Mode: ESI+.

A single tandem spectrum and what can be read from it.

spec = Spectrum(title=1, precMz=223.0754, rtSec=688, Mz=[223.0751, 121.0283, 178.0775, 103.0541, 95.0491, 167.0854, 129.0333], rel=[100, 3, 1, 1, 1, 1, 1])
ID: [M+H]+ of C15H10O2; probably 2-Methylanthraquinone, Cc1ccc2c(c1)C(=O)c1ccccc1C2=O or a near isomer.
Fragment ions: 103.0541 C8H7+ | 121.0283 C7H5O2+ | 129.0333 C9H5O+ | 167.0854 C13H11+ | 178.0775 C14H10+• | 223.0751 C15H11O2+ (precursor)
